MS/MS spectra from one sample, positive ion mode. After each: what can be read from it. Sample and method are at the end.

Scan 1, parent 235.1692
strong (>30%): 57.071 [C4H9+ (*C(C)(C)C)] 179.107 [C11H15O2+ (*c1cc(C=O)cc(C(C)(C)C)c1O)] 235.169 [precursor]
weak (<5%): 123.044 [C7H7O2+]
Call: Likely 3,5-Ditert-butyl-4-hydroxybenzaldehyde, CC(C)(C)c1cc(C=O)cc(C(C)(C)C)c1O (C15H22O2, [M+H]+). RT 10.0 min.
Chance of each structure for C15H22O2 [M+H]+: 3,5-Ditert-butyl-4-hydroxybenzaldehyde, CC(C)(C)c1cc(C=O)cc(C(C)(C)C)c1O, p=0.88 | 3,5-Di-tert-butylsalicylaldehyde, CC(C)(C)c1cc(C=O)c(O)c(C(C)(C)C)c1, p=0.06 | something else, p=0.06

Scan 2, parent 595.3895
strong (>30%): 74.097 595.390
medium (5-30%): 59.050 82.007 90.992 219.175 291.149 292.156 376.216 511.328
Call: By mass alone: 74.097 C4H12N+, 59.050 C3H7O+. RT 9.7 min.

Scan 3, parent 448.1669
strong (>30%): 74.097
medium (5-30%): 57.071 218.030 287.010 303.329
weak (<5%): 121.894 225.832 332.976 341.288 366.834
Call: Tentative formulas, best first: C15H30NO14+ (54% of fragment height). By mass alone: 74.097 C4H12N+, 57.071 C4H9+. RT 9.8 min.

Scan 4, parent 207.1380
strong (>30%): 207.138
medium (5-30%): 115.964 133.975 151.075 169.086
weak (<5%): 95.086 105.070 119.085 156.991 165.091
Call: Composition C13H19O2+; not identified further. RT 9.8 min.

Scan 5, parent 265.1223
strong (>30%): 237.091 [C16H13O2+ loss of C2H4] 265.122 [precursor]
medium (5-30%): 209.060 [C14H9O2+ loss of C4H8]
weak (<5%): 107.086 [C8H11+] 218.073 219.079 221.061 [C15H9O2+ loss of C3H8] 236.084 247.112 [C18H15O+ loss of H2O] 249.091 [C17H13O2+ loss of CH4]
Call: Likely formula C18H16O2 ([M+H]+, ion C18H17O2+). RT 9.5 min.
Chance of each structure for C18H16O2 [M+H]+: 1,2-diethylanthracene-9,10-dione, CCc1ccc2c(c1CC)C(=O)c1ccccc1C2=O, p=0.06 | 1,3-diethylanthracene-9,10-dione, CCc1cc(CC)c2c(c1)C(=O)c1ccccc1C2=O, p=0.04 | 2,3-diethylanthracene-9,10-dione, CCc1cc2c(cc1CC)C(=O)c1ccccc1C2=O, p=0.04 | something else, p=0.86

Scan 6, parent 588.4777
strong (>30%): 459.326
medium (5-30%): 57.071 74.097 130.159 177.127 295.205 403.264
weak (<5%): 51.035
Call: Tentative formulas, best first: C40H62NO2+ (61% of fragment height). Assuming C40H62NO2+: fragment formulas: 459.326 C32H43O2+, 403.264 C28H35O2+, 177.127 C12H17O+, 130.159 C8H20N+, 74.097 C4H12N+, 57.071 C4H9+. RT 9.8 min.

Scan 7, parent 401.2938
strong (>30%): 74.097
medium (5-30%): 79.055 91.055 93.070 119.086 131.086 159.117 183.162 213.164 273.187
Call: By mass alone: 159.117 C12H15+, 131.086 C10H11+, 119.086 C9H11+, 93.070 C7H9+, 91.055 C7H7+, 79.055 C6H7+, 74.097 C4H12N+. RT 9.8 min.

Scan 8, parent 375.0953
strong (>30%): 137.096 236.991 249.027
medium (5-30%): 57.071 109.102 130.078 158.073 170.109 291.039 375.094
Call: By mass alone: 137.096 C9H13O+, 109.102 C8H13+. RT 10.0 min.

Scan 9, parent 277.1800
strong (>30%): 57.071 [C4H9+ (*C(C)(C)C)] 147.044 [C9H7O2+ coumaroyl acylium] 165.055 [C9H9O3+]
medium (5-30%): 203.107 [C13H15O2+ loss of C4H10O] 221.117 [C13H17O3+ (*c1cc(C=CC(=O)O)cc(C(C)(C)C)c1O)] 259.169 [C17H23O2+ loss of H2O]
Call: Likely 3,5-Di-tert-butyl-4-hydroxycinnamic acid, (E)-, CC(C)(C)c1cc(C=CC(=O)O)cc(C(C)(C)C)c1O (C17H24O3, [M+H]+). Likely class: Cinnamic acids and derivatives. RT 9.7 min.
Chance of each structure for C17H24O3 [M+H]+: 3,5-Di-tert-butyl-4-hydroxycinnamic acid, (E)-, CC(C)(C)c1cc(C=CC(=O)O)cc(C(C)(C)C)c1O, p=0.71 | 6,8-ditert-butyl-2-hydroxy-2,3-dihydrochromen-4-one, CC(C)(C)c1cc2c(c(C(C)(C)C)c1)OC(O)CC2=O, p=0.04 | something else, p=0.25

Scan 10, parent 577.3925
strong (>30%): 577.392 [precursor]
medium (5-30%): 57.071 [C4H9+] 67.055 [C5H7+] 69.070 [C5H9+] 71.086 [C5H11+] 74.097 81.070 [C6H9+] 83.086 [C6H11+] 95.086 [C7H11+] 109.101 [C8H13+]
Call: Likely formula C28H58O10 ([M+Na]+, ion C28H58NaO10+). Likely class: Organooxygen compounds. This ion alone may not settle the call. RT 9.9 min.

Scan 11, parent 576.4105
strong (>30%): 74.097
medium (5-30%): 57.071 [C4H9+] 205.041 217.116 217.142 303.333 325.970 386.961 524.971 549.392
Call: Composition C30H58NO9+; not identified further. A better scan would help confirm this. RT 10.0 min.

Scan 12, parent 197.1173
strong (>30%): 57.071 [C4H9+] 97.029 [C5H5O2+] 123.044 [C7H7O2+ loss of C4H10O] 141.055 [C7H9O3+ loss of C4H8] 179.107 [C11H15O2+ loss of H2O] 197.117 [precursor]
medium (5-30%): 81.034 [C5H5O+] 95.050 [C6H7O+] 99.044 [C5H7O2+ loss of C6H10O] 151.112 [C10H15O+ loss of CH2O2]
Call: Likely formula C11H16O3 ([M+H]+, ion C11H17O3+). RT 9.5 min.

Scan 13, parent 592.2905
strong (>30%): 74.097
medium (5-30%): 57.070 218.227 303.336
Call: Tentative formulas, best first: C34H42NO8+ (46% of fragment height). Top candidate: [M+H]+ of C34H41NO8. Assuming C34H42NO8+: main product ions: 74.097 C4H12N+, 57.070 C4H9+. RT 9.8 min.

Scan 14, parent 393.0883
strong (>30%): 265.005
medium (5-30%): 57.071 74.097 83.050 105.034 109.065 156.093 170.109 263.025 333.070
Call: Tentative formulas, best first: C19H18N2NaO4S+ (81% of fragment height). By mass alone: 109.065 C7H9O+, 83.050 C5H7O+, 74.097 C4H12N+. RT 9.6 min.

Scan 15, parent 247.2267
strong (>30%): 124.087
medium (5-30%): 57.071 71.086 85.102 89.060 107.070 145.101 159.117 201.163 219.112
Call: Likely formula C14H30O3 ([M+H]+, ion C14H31O3+). RT 10.0 min.

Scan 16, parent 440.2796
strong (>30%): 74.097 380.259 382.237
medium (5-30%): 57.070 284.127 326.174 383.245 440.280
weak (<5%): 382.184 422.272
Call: Losses from the precursor: C2H4O2 to 380.259. By mass alone: 74.097 C4H12N+, 57.070 C4H9+. RT 9.7 min.

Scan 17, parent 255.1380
strong (>30%): 105.034 [C7H5O+] 209.132 [C16H17+ loss of CH2O2] 222.104 [C16H14O+•]
medium (5-30%): 91.055 [C7H7+] 115.055 [C9H7+] 159.081 [C11H11O+ loss of C6H8O] 194.109 [C15H14+•] 227.143 [C16H19O+ loss of CO] 237.127 [C17H17O+ loss of H2O] 255.138 [precursor]
Call: Likely formula C17H18O2 ([M+H]+, ion C17H19O2+). RT 9.5 min.

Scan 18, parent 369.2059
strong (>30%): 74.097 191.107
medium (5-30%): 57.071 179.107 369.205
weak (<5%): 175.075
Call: By mass alone: 74.097 C4H12N+, 57.071 C4H9+. RT 10.0 min.

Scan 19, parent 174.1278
strong (>30%): 174.128 [precursor]
medium (5-30%): 118.065 [C8H8N+ loss of C4H8] 132.081 [C9H10N+ loss of C3H6] 145.089 [C10H11N+•] 146.096 [C10H12N+ loss of C2H4] 151.940 159.104 [C11H13N+•]
weak (<5%): 133.929 134.096 [C9H12N+ loss of C3H4] 158.096 [C11H12N+ loss of CH4]
Call: Likely 2,2,4-Trimethyl-1,2-dihydroquinoline, CC1=CC(C)(C)Nc2ccccc21 (C12H15N, [M+H]+). Likely class: Quinolines and derivatives. RT 9.9 min.
Chance of each structure for C12H15N [M+H]+: 2,2,4-Trimethyl-1,2-dihydroquinoline, CC1=CC(C)(C)Nc2ccccc21, p=0.83 | something else, p=0.17

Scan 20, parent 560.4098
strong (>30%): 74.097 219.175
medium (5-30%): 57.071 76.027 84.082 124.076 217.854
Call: Tentative formulas, best first: C37H54NO3+ (62% of fragment height). Assuming C37H54NO3+: assigned ions: 219.175 C15H23O+, 124.076 C7H10NO+, 74.097 C4H12N+, 57.071 C4H9+. RT 9.7 min.

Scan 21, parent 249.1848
strong (>30%): 57.071 [C4H9+ (*C(C)(C)C)] 193.122 [C12H17O2+ (*c1cc(C(C)=O)cc(C(C)(C)C)c1O)] 249.185 [precursor]
medium (5-30%): 137.060 [C8H9O2+]
Call: Likely 3',5'-Bis(tert-butyl)-4'-hydroxyacetophenone, CC(=O)c1cc(C(C)(C)C)c(O)c(C(C)(C)C)c1 (C16H24O2, [M+H]+). RT 10.0 min.
Chance of each structure for C16H24O2 [M+H]+: 3',5'-Bis(tert-butyl)-4'-hydroxyacetophenone, CC(=O)c1cc(C(C)(C)C)c(O)c(C(C)(C)C)c1, p=0.75 | 1-(3,5-ditert-butyl-2-hydroxyphenyl)ethanone, CC(=O)c1cc(C(C)(C)C)cc(C(C)(C)C)c1O, p=0.03 | 7-tert-butyl-2,2,8-trimethyl-3,4-dihydrochromen-6-ol, Cc1c2c(cc(O)c1C(C)(C)C)CCC(C)(C)O2, p=0.03 | something else, p=0.19

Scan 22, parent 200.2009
strong (>30%): 200.201 [precursor]
medium (5-30%): 57.071 [C4H9+] 74.061 [C3H8NO+] 88.076 [C4H10NO+] 102.092 [C5H12NO+ loss of C7H14]
weak (<5%): 69.071 [C5H9+] 71.086 [C5H11+] 83.086 [C6H11+] 116.107 [C6H14NO+ loss of C6H12] 130.123 [C7H16NO+ loss of C5H10]
Call: [M+H]+ of C12H25NO; probably Dodecanamide, CCCCCCCCCCCC(N)=O or a near isomer. Likely class: Fatty Acyls. RT 9.7 min.
Chance of each structure for C12H25NO [M+H]+: Dodecanamide, CCCCCCCCCCCC(N)=O, p=0.76 | something else, p=0.24

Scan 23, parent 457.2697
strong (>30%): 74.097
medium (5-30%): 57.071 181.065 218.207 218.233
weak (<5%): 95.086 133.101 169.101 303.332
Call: Tentative formulas, best first: C26H37N2O5+ (56% of fragment height). Top candidate: [M+H]+ of C26H36N2O5. Assuming C26H37N2O5+: main product ions: 181.065 C13H9O+, 169.101 C13H13+, 133.101 C10H13+, 95.086 C7H11+, 74.097 C4H12N+, 57.071 C4H9+. RT 9.6 min.

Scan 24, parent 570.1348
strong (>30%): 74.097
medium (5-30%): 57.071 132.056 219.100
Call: By mass alone: 132.056 C7H6N3+, 74.097 C4H12N+, 57.071 C4H9+. RT 9.8 min.

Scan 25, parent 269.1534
strong (>30%): 57.071 [C4H9+] 71.086 [C5H11+] 81.071 [C6H9+] 237.091 269.154 [precursor]
medium (5-30%): 67.055 [C5H7+] 109.102 [C8H13+] 141.128 209.133 [C16H17+ loss of C2H4O2] 223.149 [C17H19+ loss of CH2O2]
Call: Best ion formula, uncertain: C18H21O2+. RT 9.9 min.

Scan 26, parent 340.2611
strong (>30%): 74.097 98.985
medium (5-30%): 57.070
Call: Tentative formulas, best first: C21H35NNaO+ (81% of fragment height). By mass alone: 74.097 C4H12N+, 57.070 C4H9+. RT 9.8 min.

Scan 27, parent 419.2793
strong (>30%): 71.086 [C5H11+] 149.023 [C8H5O3+] 181.122 [C11H17O2+] 209.117 [C12H17O3+] 419.279 [precursor]
medium (5-30%): 57.034 [C3H5O+] 57.071 [C4H9+] 74.097 85.102 [C6H13+] 321.170 [C18H25O5+ loss of C7H14]
Call: [M+H]+ of C25H38O5; probably smenopyrone, CCc1oc(C(C)C(O)C(C)C2=C(C)C(=O)C(C)C(C(C)CC)O2)c(C)c(=O)c1C or a near isomer. RT 9.7 min.
Chance of each structure for C25H38O5 [M+H]+: smenopyrone, CCc1oc(C(C)C(O)C(C)C2=C(C)C(=O)C(C)C(C(C)CC)O2)c(C)c(=O)c1C, p=0.46 | something else, p=0.54

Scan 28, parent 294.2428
strong (>30%): 71.086 [C5H11+] 99.081 [C6H11O+] 151.112 [C10H15O+]
medium (5-30%): 74.097 [C4H12N+] 81.070 [C6H9+] 93.070 [C7H9+] 95.086 [C7H11+] 161.133 [C12H17+] 179.143 [C12H19O+] 248.202 [C16H26NO+ loss of C2H6O]
Call: A weak lead: FA 18:3;O amide, C18H31NO2, [M+H]+. RT 9.6 min.

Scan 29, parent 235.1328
strong (>30%): 179.106 [C11H15O2+ loss of C3H4O] 217.122 [C14H17O2+ loss of H2O]
medium (5-30%): 57.071 [C4H9+] 69.071 [C5H9+] 95.086 [C7H11+] 119.086 [C9H11+] 133.101 [C10H13+] 175.076 [C11H11O2+ loss of C3H8O] 175.148 235.133 [precursor]
Call: Likely formula C14H18O3 ([M+H]+, ion C14H19O3+). RT 9.8 min.

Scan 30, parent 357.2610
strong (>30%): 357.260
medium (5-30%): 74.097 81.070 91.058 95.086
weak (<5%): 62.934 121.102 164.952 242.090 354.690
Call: Composition C18H38NaO5+; not identified further. This ion alone may not settle the call. RT 9.9 min.

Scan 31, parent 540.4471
strong (>30%): 74.097
medium (5-30%): 57.070 [C4H9+] 303.334
weak (<5%): 54.907 89.060 205.030 219.844 370.728
Call: Best ion formula, uncertain: C28H62NO8+. The call may need more than this one scan. RT 9.9 min.

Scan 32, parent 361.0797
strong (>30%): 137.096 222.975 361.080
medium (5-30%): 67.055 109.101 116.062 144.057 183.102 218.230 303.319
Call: Tentative formulas, best first: C13H18N2O8P+ (71% of fragment height). Top candidate: [M+H]+ of C13H17N2O8P. Assuming C13H18N2O8P+: main product ions: 222.975 C4H4N2O7P+, 183.102 C10H15O3+, 137.096 C9H13O+, 109.101 C8H13+, 67.055 C5H7+. RT 9.7 min.

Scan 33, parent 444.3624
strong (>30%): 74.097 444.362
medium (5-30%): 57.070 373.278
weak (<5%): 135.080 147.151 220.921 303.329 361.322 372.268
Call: Tentative formulas, best first: C32H46N+ (49% of fragment height). Assuming C32H46N+: fragments: 74.097 C4H12N+, 57.070 C4H9+. RT 9.8 min.

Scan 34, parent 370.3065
strong (>30%): 74.097 [C4H12N+]
medium (5-30%): 57.071 [C4H9+] 81.070 [C6H9+] 136.861 223.918
Call: Best ion formula, uncertain: C20H40N3O3+. RT 9.6 min.

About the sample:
Source given for the study: environmental samples
Instrument: Q Exactive HF
Preparation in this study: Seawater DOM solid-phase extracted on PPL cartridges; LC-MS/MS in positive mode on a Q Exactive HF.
This injection: setting: ocean cast 43; method: LC-MS/MS positive mode, Q Exactive HF; material: seawater dissolved organic matter; extract: PPL solid-phase extraction
Study: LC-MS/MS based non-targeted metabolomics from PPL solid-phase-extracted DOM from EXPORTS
